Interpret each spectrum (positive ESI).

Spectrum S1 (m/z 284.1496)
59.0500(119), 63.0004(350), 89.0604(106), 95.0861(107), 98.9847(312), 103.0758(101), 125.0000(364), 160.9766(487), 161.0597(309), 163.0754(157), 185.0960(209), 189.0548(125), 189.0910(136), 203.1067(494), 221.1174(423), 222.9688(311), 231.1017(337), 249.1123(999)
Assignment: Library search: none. No confident formula. Small ions: 103.0758 C5H11O2+, 95.0861 C7H11+. Eluted at 26.7 min.

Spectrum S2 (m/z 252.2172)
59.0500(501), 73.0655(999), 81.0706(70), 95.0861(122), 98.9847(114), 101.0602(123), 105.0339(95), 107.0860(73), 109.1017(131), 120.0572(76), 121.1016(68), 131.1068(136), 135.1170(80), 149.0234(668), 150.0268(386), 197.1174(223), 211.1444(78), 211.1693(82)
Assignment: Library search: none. No confident formula. Eluted at 26.7 min.

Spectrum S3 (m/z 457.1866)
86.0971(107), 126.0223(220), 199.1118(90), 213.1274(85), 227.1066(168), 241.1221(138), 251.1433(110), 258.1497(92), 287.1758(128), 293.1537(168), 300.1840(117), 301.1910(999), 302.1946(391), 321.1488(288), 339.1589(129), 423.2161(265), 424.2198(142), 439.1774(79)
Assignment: Probably not a sample metabolite as such: calcium adduct ion, CaC17H34N2O8Na+. Eluted at 26.7 min.

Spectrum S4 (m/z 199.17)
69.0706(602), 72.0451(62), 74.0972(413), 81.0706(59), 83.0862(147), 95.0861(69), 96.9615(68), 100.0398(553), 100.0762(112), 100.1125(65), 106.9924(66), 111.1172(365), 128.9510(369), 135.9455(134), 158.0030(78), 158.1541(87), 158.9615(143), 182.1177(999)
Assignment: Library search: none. No confident formula. Small ions: 158.1541 C9H20NO+, 111.1172 C8H15+, 95.0861 C7H11+. Eluted at 26.7 min.

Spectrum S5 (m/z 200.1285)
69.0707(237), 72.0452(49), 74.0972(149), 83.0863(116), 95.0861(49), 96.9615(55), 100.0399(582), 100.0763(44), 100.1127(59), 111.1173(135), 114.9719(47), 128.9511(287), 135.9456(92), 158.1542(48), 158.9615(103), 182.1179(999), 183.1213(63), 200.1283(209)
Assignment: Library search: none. No confident formula. Small ions: 111.1173 C8H15+, 100.1127 C6H14N+, 100.0399 C4H6NO2+. Eluted at 26.8 min.

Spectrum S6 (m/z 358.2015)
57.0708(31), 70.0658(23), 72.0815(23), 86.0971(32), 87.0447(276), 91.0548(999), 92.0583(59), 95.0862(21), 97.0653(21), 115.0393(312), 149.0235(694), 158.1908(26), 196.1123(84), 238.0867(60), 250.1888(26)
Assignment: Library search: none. No confident formula. Small ions: 115.0393 C5H7O3+, 91.0548 C7H7+, 87.0447 C4H7O2+. Often a marker: 91.0548 (benzyl or tropylium); isomers are possible. Eluted at 26.8 min.

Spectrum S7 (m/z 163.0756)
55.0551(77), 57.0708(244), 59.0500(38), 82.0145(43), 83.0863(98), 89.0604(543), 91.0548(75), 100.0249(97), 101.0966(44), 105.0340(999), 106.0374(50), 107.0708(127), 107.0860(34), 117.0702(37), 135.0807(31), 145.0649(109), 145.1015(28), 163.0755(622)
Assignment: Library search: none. No confident formula. Small ions: 91.0548 C7H7+. Eluted at 26.9 min.

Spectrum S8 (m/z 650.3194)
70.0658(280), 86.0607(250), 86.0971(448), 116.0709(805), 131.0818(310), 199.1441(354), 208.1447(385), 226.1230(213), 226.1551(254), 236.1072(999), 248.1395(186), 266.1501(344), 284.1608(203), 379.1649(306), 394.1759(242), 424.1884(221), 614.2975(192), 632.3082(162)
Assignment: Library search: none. No confident formula. Small ions: 131.0818 C5H11N2O2+, 116.0709 C5H10NO2+. Eluted at 26.9 min.

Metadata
Sample origin: Aspergillus terreus
Acquired on: Q Exactive
Project: FAC-MS A terreus
MassIVE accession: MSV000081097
